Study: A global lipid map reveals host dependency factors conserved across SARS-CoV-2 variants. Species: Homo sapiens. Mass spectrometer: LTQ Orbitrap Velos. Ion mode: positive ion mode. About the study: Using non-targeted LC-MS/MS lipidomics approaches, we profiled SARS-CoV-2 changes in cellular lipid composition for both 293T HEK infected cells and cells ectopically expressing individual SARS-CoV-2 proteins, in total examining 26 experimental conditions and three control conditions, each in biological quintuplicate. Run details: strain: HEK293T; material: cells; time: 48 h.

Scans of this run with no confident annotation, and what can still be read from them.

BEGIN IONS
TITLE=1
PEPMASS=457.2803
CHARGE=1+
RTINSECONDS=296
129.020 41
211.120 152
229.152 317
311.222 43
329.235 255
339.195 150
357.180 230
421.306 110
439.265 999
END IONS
Tentative composition C24H41O8+. A better scan would help confirm this.

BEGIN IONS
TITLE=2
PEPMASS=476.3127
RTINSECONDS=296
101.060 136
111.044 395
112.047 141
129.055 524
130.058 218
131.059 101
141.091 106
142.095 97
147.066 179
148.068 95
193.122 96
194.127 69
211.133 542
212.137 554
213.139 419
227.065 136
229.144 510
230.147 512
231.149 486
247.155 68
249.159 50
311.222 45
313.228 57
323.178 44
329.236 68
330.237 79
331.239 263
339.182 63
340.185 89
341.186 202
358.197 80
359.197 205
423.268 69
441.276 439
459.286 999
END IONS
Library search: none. Formula: undetermined. Losses from the precursor: NH3 to 459.286, H2O + NH3 to 441.276. By mass alone: 147.066 C6H11O4+, 141.091 C8H13O2+, 129.055 C6H9O3+, 111.044 C6H7O2+, 101.060 C5H9O2+.

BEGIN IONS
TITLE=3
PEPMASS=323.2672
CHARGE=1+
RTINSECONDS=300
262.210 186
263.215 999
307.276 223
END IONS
Tentative composition C17H36N2NaO2+. Another ion of the same compound would help confirm this. Much of the strong signal is not assigned to this ion.

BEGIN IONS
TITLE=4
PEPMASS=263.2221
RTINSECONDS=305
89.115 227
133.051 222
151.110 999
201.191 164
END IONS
The ion is C14H31O4+. A better scan would help confirm this. Much of the strong signal is not assigned to this ion.

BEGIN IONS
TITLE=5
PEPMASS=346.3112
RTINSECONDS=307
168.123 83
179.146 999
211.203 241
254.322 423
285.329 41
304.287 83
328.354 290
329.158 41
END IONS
Tentative composition C23H40NO+. A better scan would help confirm this. Much of the strong signal is not assigned to this ion.

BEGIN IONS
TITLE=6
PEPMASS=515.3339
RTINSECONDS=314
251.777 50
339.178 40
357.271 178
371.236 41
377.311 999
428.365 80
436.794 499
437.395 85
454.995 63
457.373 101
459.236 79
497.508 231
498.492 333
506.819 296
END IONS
The ion is C26H47N2O8+. Another ion of the same compound would help confirm this. Much of the strong signal is not assigned to this ion.

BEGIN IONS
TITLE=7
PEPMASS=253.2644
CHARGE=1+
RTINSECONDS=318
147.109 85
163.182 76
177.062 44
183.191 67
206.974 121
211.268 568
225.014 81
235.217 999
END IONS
Tentative composition C16H33N2+. Another ion of the same compound would help confirm this. Much of the strong signal is not assigned to this ion.

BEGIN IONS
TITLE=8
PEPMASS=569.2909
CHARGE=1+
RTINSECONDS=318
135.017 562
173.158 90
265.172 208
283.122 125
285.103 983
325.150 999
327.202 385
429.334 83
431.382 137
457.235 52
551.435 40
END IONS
Tentative composition C36H41O6+. A better scan would help confirm this. Much of the strong signal is not assigned to this ion.

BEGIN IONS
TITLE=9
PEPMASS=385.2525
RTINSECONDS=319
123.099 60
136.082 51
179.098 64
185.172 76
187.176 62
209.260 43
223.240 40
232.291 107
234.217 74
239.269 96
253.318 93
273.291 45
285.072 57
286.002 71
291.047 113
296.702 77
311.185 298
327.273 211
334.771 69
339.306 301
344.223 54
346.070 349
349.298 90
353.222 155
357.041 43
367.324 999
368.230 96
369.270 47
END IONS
Tentative composition C20H37N2O3S+. A better scan would help confirm this. Much of the strong signal is not assigned to this ion.

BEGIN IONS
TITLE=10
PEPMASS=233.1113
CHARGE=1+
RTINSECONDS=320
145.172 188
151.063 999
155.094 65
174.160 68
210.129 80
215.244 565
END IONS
The ion is C13H17N2S+. A better scan would help confirm this. Much of the strong signal is not assigned to this ion.

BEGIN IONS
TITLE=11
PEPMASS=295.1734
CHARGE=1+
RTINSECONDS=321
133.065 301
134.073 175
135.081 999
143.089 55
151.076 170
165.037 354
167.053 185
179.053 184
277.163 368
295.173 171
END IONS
Tentative composition C17H27O2S+. (p = 0.79)

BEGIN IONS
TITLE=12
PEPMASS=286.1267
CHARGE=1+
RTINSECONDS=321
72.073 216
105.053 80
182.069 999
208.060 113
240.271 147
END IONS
The ion is C17H20NOS+. A better scan would help confirm this. Much of the strong signal is not assigned to this ion.

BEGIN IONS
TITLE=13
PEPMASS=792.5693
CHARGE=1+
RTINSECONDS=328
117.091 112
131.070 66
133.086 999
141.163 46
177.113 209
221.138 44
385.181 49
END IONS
[M+NH4]+ of C38H78O15; probably CCCCCCCCCCOCCOCCOCCOCCOCCOCCOCCOCCOCCOCCOCCOCCOCCOCCO or a near isomer. (p = 0.75).
Chance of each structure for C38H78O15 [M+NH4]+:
  0.75 CCCCCCCCCCOCCOCCOCCOCCOCCOCCOCCOCCOCCOCCOCCOCCOCCOCCO
  0.25 none of these

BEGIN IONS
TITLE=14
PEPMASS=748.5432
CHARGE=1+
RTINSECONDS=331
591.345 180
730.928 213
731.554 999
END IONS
The ion is C36H78NO14+. A better scan would help confirm this. Much of the strong signal is not assigned to this ion.

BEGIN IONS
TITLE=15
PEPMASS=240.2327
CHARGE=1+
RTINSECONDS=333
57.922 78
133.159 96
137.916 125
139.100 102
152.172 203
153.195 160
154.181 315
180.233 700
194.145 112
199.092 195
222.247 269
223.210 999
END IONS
Tentative composition C15H30NO+. A better scan would help confirm this.
